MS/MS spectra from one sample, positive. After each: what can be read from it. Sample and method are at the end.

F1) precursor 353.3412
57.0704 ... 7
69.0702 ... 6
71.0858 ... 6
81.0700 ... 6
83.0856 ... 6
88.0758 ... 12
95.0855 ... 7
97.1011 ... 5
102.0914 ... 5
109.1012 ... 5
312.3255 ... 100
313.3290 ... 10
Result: Tentative composition C23H45O2+. This ion alone may not settle the call. Much of the strong signal is not assigned to this ion. RT 514 s.

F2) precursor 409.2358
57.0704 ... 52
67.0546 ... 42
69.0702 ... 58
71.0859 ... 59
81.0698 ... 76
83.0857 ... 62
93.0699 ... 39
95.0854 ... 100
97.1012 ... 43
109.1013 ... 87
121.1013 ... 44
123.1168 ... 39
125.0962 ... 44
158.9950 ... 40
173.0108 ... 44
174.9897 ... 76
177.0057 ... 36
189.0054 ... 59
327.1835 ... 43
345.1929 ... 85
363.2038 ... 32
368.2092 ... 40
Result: Small ions: 125.0962 C8H13O+, 123.1168 C9H15+, 121.1013 C9H13+, 109.1013 C8H13+, 97.1012 C7H13+, 95.0854 C7H11+, 93.0699 C7H9+, 83.0857 C6H11+, 81.0698 C6H9+, 71.0859 C5H11+, 69.0702 C5H9+, 67.0546 C5H7+, 57.0704 C4H9+. RT 515 s.

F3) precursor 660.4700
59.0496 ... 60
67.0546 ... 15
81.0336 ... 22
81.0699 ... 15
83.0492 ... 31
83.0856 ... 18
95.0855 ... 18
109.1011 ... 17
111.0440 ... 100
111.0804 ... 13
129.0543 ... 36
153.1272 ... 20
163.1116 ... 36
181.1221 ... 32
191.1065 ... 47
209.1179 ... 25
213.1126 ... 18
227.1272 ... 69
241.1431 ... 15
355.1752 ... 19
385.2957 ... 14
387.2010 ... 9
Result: Small ions: 163.1116 C11H15O+, 111.0804 C7H11O+, 111.0440 C6H7O2+, 109.1011 C8H13+, 95.0855 C7H11+, 83.0856 C6H11+, 83.0492 C5H7O+, 81.0699 C6H9+, 81.0336 C5H5O+, 67.0546 C5H7+, 59.0496 C3H7O+. Candidate ion formulas, none certain: C35H66NO10+ 0.18. RT 516 s.

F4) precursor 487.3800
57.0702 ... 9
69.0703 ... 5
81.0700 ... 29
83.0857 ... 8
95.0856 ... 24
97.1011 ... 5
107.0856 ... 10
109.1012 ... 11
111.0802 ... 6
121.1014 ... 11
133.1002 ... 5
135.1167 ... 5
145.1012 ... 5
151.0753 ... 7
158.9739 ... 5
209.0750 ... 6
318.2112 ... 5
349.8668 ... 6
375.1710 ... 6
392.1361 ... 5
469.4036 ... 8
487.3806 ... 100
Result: Small ions: 145.1012 C11H13+, 135.1167 C10H15+, 121.1014 C9H13+, 109.1012 C8H13+, 107.0856 C8H11+, 97.1011 C7H13+, 95.0856 C7H11+, 83.0857 C6H11+, 81.0700 C6H9+, 69.0703 C5H9+, 57.0702 C4H9+. Candidate ion formulas, none certain: C28H55O4S+ 0.10. RT 518 s.

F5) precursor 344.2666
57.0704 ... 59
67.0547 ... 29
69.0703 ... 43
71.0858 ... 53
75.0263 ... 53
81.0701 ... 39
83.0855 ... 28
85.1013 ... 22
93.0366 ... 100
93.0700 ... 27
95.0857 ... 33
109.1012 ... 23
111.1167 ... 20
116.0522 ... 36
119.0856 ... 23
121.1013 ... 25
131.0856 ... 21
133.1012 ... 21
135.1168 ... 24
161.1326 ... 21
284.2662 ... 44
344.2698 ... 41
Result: Tentative composition C23H35O2+. The selected precursor is its M+1 isotope peak. Estimated probability 0.77. RT 519 s.

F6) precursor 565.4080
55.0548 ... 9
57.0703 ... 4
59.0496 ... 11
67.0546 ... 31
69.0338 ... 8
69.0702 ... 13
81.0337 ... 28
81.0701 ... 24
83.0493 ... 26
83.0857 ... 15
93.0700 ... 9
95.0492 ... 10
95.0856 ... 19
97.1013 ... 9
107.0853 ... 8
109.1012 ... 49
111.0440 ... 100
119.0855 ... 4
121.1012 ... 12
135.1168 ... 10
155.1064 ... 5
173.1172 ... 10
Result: Candidate ion formulas, none certain: C33H57O7+ 0.52. Top candidate: [M+H]+ of C33H56O7. Assuming C33H57O7+: fragment formulas: 173.1172 C9H17O3+, 155.1064 C9H15O2+, 135.1168 C10H15+, 121.1012 C9H13+, 111.0440 C6H7O2+, 109.1012 C8H13+, 107.0853 C8H11+, 97.1013 C7H13+, 95.0856 C7H11+, 95.0492 C6H7O+, 93.0700 C7H9+, 83.0857 C6H11+, 83.0493 C5H7O+, 81.0701 C6H9+, 81.0337 C5H5O+, 69.0702 C5H9+, 69.0338 C4H5O+, 67.0546 C5H7+, 59.0496 C3H7O+, 57.0703 C4H9+, 55.0548 C4H7+. RT 521 s.

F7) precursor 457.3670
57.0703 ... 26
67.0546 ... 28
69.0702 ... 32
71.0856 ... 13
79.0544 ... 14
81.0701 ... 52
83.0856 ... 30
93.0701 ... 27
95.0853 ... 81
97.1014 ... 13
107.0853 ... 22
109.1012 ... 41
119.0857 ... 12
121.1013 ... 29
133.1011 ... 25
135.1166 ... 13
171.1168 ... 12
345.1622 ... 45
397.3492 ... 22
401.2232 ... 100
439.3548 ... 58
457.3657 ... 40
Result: C30H49O3+; most likely C30H48O3 as [M+H]+. No structure assigned. Estimated probability 0.70. RT 521 s.
Structure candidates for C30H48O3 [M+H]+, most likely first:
- CC(C)CCCC(C)C1CCC2C3CCC4CC5(CCC4(C)C3CCC12C)CC(=O)OC5=O (6%)
- CC(C)CCCC(C)C1CCC2(C)C3C(=O)CC4C(C)(C)C(=O)CCC4(C)C3C(=O)CC12C (4%)
- 3-Hydroxylanost-9(11),24-dien-26-oic acid, CC(=CCCC(C)C1CCC2(C)C3CCC4C(C)(CCC(O)C4(C)C)C3=CCC12C)C(=O)O (3%)
- not listed (87%)
Assigned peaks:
- 57.0703 C4H9+
- 67.0546 C5H7+
- 69.0702 C5H9+
- 71.0856 C5H11+
- 79.0544 C6H7+
- 81.0701 C6H9+
- 83.0856 C6H11+
- 93.0701 C7H9+
- 95.0853 C7H11+
- 97.1014 C7H13+
- 107.0853 C8H11+
- 109.1012 C8H13+
- 119.0857 C9H11+
- 121.1013 C9H13+
- 133.1011 C10H13+
- 135.1166 C10H15+
- 171.1168 C13H15+
- 457.3657 C30H49O3+ (precursor)

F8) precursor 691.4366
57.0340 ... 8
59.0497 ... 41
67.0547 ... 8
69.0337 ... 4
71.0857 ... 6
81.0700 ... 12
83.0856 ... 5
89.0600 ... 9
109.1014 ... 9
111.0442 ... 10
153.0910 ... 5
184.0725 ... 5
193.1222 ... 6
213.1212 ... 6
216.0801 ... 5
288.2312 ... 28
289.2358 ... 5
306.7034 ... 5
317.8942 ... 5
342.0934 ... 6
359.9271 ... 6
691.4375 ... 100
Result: Small ions: 111.0442 C6H7O2+, 109.1014 C8H13+, 89.0600 C4H9O2+, 83.0856 C6H11+, 81.0700 C6H9+, 71.0857 C5H11+, 69.0337 C4H5O+, 67.0547 C5H7+, 59.0497 C3H7O+, 57.0340 C3H5O+. Possible markers: 89.0600 (polyethylene glycol unit). Candidate ion formulas, none certain: C34H63N2O12+ 0.09. RT 521 s.

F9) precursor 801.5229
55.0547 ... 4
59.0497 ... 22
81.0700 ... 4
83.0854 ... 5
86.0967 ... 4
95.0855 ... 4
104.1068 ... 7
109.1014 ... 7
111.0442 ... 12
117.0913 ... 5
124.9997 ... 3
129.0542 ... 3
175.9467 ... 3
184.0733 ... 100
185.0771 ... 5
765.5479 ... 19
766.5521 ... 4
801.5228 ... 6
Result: Mass differences fit HCl to 765.5479. Small ions: 111.0442 C6H7O2+, 109.1014 C8H13+, 104.1068 C5H14NO+, 83.0854 C6H11+, 59.0497 C3H7O+. RT 522 s.

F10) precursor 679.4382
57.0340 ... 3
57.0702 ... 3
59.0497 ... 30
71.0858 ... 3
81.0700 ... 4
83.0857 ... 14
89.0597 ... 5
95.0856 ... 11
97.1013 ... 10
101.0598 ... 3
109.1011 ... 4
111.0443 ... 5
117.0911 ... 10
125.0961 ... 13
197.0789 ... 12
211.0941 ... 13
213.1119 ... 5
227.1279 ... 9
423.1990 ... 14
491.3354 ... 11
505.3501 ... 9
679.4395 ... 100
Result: Tentative composition C36H64NaO10+. RT 524 s.
Assigned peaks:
- 57.0340 C3H5O+
- 57.0702 C4H9+
- 59.0497 C3H7O+
- 71.0858 C5H11+
- 81.0700 C6H9+
- 83.0857 C6H11+
- 95.0856 C7H11+
- 97.1013 C7H13+
- 101.0598 C5H9O2+
- 109.1011 C8H13+
- 111.0443 C6H7O2+
- 117.0911 C6H13O2+
- 125.0961 C8H13O+
- 197.0789 C8H14NaO4+
- 211.0941 C9H16NaO4+
- 213.1119 C11H17O4+
- 227.1279 C12H19O4+
- 423.1990 C20H32NaO8+
- 679.4395 C36H64NaO10+ (precursor)

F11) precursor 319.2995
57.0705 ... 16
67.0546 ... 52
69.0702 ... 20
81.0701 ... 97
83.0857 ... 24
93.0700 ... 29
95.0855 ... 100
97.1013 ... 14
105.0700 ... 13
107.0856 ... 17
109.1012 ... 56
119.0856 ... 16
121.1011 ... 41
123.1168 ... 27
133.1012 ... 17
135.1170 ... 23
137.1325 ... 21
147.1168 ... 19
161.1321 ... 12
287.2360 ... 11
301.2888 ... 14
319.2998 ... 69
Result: C22H39O+; most likely C22H40O2 as [M+H-H2O]+. No structure assigned. Likely class: Fatty Acyls. Estimated probability 0.83. RT 525 s.
Assigned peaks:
- 57.0705 C4H9+
- 67.0546 C5H7+
- 69.0702 C5H9+
- 81.0701 C6H9+
- 83.0857 C6H11+
- 93.0700 C7H9+
- 95.0855 C7H11+
- 97.1013 C7H13+
- 105.0700 C8H9+
- 107.0856 C8H11+
- 109.1012 C8H13+
- 119.0856 C9H11+
- 121.1011 C9H13+
- 123.1168 C9H15+
- 133.1012 C10H13+
- 135.1170 C10H15+
- 137.1325 C10H17+
- 147.1168 C11H15+
- 161.1321 C12H17+
- 301.2888 C22H37+ (H2O lost)
- 319.2998 C22H39O+ (precursor)

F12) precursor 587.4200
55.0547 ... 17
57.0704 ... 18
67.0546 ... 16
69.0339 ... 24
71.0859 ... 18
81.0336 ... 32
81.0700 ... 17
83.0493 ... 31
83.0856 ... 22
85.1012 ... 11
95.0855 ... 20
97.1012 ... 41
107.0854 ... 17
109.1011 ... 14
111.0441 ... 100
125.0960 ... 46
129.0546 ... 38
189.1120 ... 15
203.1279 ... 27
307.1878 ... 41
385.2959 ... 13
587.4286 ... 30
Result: Small ions: 129.0546 C6H9O3+, 125.0960 C8H13O+, 111.0441 C6H7O2+, 109.1011 C8H13+, 107.0854 C8H11+, 97.1012 C7H13+, 95.0855 C7H11+, 85.1012 C6H13+, 83.0856 C6H11+, 83.0493 C5H7O+, 81.0700 C6H9+, 81.0336 C5H5O+, 71.0859 C5H11+, 69.0339 C4H5O+, 67.0546 C5H7+, 57.0704 C4H9+, 55.0547 C4H7+. RT 526 s.

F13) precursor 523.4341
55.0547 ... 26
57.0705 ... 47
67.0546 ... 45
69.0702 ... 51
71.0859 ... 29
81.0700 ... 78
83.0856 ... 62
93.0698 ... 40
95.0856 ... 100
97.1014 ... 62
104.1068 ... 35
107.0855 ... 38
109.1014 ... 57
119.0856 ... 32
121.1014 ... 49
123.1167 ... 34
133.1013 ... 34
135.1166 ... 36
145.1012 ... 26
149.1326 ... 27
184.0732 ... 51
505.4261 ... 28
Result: Small ions: 149.1326 C11H17+, 145.1012 C11H13+, 135.1166 C10H15+, 133.1013 C10H13+, 123.1167 C9H15+, 121.1014 C9H13+, 119.0856 C9H11+, 109.1014 C8H13+, 107.0855 C8H11+, 104.1068 C5H14NO+, 97.1014 C7H13+, 95.0856 C7H11+, 93.0698 C7H9+, 83.0856 C6H11+, 81.0700 C6H9+, 71.0859 C5H11+, 69.0702 C5H9+, 67.0546 C5H7+, 57.0705 C4H9+, 55.0547 C4H7+. Possible markers: 104.1068 (choline). RT 528 s.

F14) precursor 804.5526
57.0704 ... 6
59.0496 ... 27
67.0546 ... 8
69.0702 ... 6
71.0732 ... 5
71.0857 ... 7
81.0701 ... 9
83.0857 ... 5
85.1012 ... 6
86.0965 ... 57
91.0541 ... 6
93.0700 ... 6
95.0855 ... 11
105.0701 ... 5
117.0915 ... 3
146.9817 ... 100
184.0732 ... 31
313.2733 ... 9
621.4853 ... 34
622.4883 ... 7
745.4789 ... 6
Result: C44H80NNaO8P+; most likely C44H80NO8P as [M+Na]+. No structure assigned. Likely class: Glycerophospholipids. Estimated probability 0.73. RT 534 s.
Assigned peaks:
- 57.0704 C4H9+
- 59.0496 C3H7O+
- 67.0546 C5H7+
- 69.0702 C5H9+
- 71.0857 C5H11+
- 81.0701 C6H9+
- 83.0857 C6H11+
- 85.1012 C6H13+
- 86.0965 C5H12N+
- 91.0541 C7H7+
- 93.0700 C7H9+
- 95.0855 C7H11+
- 105.0701 C8H9+
- 146.9817 C2H5NaO4P+
- 313.2733 C19H37O3+
- 745.4789 C41H71NaO8P+ (C3H9N lost)

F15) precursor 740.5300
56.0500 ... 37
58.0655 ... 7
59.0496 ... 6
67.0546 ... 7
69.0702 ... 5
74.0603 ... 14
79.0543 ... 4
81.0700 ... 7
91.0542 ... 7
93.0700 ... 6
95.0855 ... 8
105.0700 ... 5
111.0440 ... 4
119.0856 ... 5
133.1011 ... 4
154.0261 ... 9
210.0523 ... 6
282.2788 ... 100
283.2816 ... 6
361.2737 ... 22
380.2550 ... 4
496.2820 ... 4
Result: Candidate ion formulas, none certain: C41H74NO10+ 0.65. Assuming C41H74NO10+: fragments: 361.2737 C23H37O3+, 282.2788 C18H36NO+, 133.1011 C10H13+, 119.0856 C9H11+, 111.0440 C6H7O2+, 105.0700 C8H9+, 95.0855 C7H11+, 93.0700 C7H9+, 91.0542 C7H7+, 81.0700 C6H9+, 74.0603 C3H8NO+, 69.0702 C5H9+, 67.0546 C5H7+, 59.0496 C3H7O+, 58.0655 C3H8N+, 56.0500 C3H6N+. RT 535 s.

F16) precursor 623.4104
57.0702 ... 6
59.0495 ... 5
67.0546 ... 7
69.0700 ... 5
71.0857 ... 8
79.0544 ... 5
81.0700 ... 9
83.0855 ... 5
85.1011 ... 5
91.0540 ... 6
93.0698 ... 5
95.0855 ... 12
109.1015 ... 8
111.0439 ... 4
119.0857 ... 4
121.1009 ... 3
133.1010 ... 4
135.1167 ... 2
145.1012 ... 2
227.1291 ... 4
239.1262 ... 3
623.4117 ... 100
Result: Small ions: 145.1012 C11H13+, 135.1167 C10H15+, 133.1010 C10H13+, 121.1009 C9H13+, 119.0857 C9H11+, 111.0439 C6H7O2+, 109.1015 C8H13+, 95.0855 C7H11+, 93.0698 C7H9+, 91.0540 C7H7+, 85.1011 C6H13+, 83.0855 C6H11+, 81.0700 C6H9+, 79.0544 C6H7+, 71.0857 C5H11+, 69.0700 C5H9+, 67.0546 C5H7+, 59.0495 C3H7O+, 57.0702 C4H9+. Possible markers: 91.0540 (benzyl or tropylium). Candidate ion formulas, none certain: C42H55O4+ 0.26. RT 535 s.

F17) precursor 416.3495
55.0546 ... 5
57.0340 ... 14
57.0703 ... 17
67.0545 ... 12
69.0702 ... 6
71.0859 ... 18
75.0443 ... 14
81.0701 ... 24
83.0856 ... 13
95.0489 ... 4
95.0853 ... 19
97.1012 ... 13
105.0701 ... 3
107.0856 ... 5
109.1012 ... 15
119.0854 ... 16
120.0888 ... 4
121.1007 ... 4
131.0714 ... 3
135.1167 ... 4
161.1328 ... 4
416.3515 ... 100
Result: Small ions: 161.1328 C12H17+, 135.1167 C10H15+, 121.1007 C9H13+, 119.0854 C9H11+, 109.1012 C8H13+, 107.0856 C8H11+, 105.0701 C8H9+, 97.1012 C7H13+, 95.0853 C7H11+, 83.0856 C6H11+, 81.0701 C6H9+, 75.0443 C3H7O2+, 71.0859 C5H11+, 69.0702 C5H9+, 67.0545 C5H7+, 57.0703 C4H9+, 57.0340 C3H5O+, 55.0546 C4H7+. RT 536 s.

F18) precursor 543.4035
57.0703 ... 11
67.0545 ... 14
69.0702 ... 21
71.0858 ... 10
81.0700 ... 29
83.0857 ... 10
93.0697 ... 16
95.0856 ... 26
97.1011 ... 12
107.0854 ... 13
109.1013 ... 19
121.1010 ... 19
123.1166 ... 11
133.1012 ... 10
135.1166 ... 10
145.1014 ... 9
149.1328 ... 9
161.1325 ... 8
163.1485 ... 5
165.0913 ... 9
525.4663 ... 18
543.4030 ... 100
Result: Tentative composition C34H55O5+. Estimated probability 0.89. RT 537 s.
Structure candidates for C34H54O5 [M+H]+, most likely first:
- CC(C)CCCC(C)C1CCC2C3CC=C4CC(OC(=O)CC5OC(C)(C)OC5=O)CCC4(C)C3CCC12C (22%)
- CCOC(=O)C(=CCCC(C)C1CCC2(C)C3=C(CCC12C)C1(C)CCC(O)C(C)(C)C1CC3)C(=O)OCC (3%)
- not listed (75%)
Assigned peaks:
- 57.0703 C4H9+
- 67.0545 C5H7+
- 69.0702 C5H9+
- 71.0858 C5H11+
- 81.0700 C6H9+
- 83.0857 C6H11+
- 93.0697 C7H9+
- 95.0856 C7H11+
- 97.1011 C7H13+
- 107.0854 C8H11+
- 109.1013 C8H13+
- 121.1010 C9H13+
- 123.1166 C9H15+
- 133.1012 C10H13+
- 135.1166 C10H15+
- 145.1014 C11H13+
- 149.1328 C11H17+
- 161.1325 C12H17+
- 163.1485 C12H19+
- 165.0913 C10H13O2+
- 543.4030 C34H55O5+ (precursor)

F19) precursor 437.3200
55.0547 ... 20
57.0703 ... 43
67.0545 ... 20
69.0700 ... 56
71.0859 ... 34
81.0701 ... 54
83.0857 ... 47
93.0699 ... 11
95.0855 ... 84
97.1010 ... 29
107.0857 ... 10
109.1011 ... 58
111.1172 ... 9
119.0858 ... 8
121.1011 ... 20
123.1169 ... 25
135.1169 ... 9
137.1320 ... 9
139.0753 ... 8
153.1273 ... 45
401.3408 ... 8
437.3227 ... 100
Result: Small ions: 153.1273 C10H17O+, 137.1320 C10H17+, 135.1169 C10H15+, 123.1169 C9H15+, 121.1011 C9H13+, 119.0858 C9H11+, 111.1172 C8H15+, 109.1011 C8H13+, 107.0857 C8H11+, 97.1010 C7H13+, 95.0855 C7H11+, 93.0699 C7H9+, 83.0857 C6H11+, 81.0701 C6H9+, 71.0859 C5H11+, 69.0700 C5H9+, 67.0545 C5H7+, 57.0703 C4H9+, 55.0547 C4H7+. RT 538 s.

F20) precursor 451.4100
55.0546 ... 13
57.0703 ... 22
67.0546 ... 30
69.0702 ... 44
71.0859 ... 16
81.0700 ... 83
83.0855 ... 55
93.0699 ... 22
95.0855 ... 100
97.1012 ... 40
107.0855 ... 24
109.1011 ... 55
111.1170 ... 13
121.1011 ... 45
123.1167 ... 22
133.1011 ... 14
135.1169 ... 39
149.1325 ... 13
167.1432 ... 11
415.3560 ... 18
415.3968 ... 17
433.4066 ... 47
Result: Small ions: 167.1432 C11H19O+, 149.1325 C11H17+, 135.1169 C10H15+, 133.1011 C10H13+, 123.1167 C9H15+, 121.1011 C9H13+, 111.1170 C8H15+, 109.1011 C8H13+, 107.0855 C8H11+, 97.1012 C7H13+, 95.0855 C7H11+, 93.0699 C7H9+, 83.0855 C6H11+, 81.0700 C6H9+, 71.0859 C5H11+, 69.0702 C5H9+, 67.0546 C5H7+, 57.0703 C4H9+, 55.0546 C4H7+. RT 538 s.

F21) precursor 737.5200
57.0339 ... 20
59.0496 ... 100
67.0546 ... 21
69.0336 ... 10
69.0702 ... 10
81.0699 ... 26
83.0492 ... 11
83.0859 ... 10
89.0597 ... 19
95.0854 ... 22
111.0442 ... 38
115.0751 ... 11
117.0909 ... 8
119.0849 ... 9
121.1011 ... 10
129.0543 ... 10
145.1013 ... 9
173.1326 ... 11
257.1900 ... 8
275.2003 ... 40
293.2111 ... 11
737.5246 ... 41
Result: Tentative composition C42H73O10+. Estimated probability 0.53. RT 547 s.
Assigned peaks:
- 57.0339 C3H5O+
- 59.0496 C3H7O+
- 67.0546 C5H7+
- 69.0336 C4H5O+
- 69.0702 C5H9+
- 81.0699 C6H9+
- 83.0492 C5H7O+
- 83.0859 C6H11+
- 95.0854 C7H11+
- 111.0442 C6H7O2+
- 115.0751 C6H11O2+
- 117.0909 C6H13O2+
- 119.0849 C9H11+
- 121.1011 C9H13+
- 129.0543 C6H9O3+
- 145.1013 C11H13+
- 173.1326 C13H17+
- 257.1900 C18H25O+
- 275.2003 C18H27O2+
- 293.2111 C18H29O3+
- 737.5246 C42H73O10+ (precursor)

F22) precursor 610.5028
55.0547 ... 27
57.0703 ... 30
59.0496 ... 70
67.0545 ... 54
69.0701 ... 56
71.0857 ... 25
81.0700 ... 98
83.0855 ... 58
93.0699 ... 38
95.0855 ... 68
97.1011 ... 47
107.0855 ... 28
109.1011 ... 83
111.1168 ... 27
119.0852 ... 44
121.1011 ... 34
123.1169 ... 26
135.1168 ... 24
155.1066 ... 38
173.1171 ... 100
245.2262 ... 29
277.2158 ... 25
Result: Tentative composition C36H68NO6+. Estimated probability 0.70. RT 548 s.
Assigned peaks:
- 55.0547 C4H7+
- 57.0703 C4H9+
- 59.0496 C3H7O+
- 67.0545 C5H7+
- 69.0701 C5H9+
- 71.0857 C5H11+
- 81.0700 C6H9+
- 83.0855 C6H11+
- 93.0699 C7H9+
- 95.0855 C7H11+
- 97.1011 C7H13+
- 107.0855 C8H11+
- 109.1011 C8H13+
- 111.1168 C8H15+
- 119.0852 C9H11+
- 121.1011 C9H13+
- 123.1169 C9H15+
- 135.1168 C10H15+
- 155.1066 C9H15O2+
- 173.1171 C9H17O3+
- 245.2262 C18H29+
- 277.2158 C18H29O2+

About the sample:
Species: Mus musculus
Mass spectrometer: Q Exactive
This injection: method: C18 reverse phase, positive mode, Q Exactive; strain: C57BL/6N; material: serum; treatment: control (no sleep deprivation); health: healthy; extract: methanol-water (4:1)
Project: ONR Primary - plasma
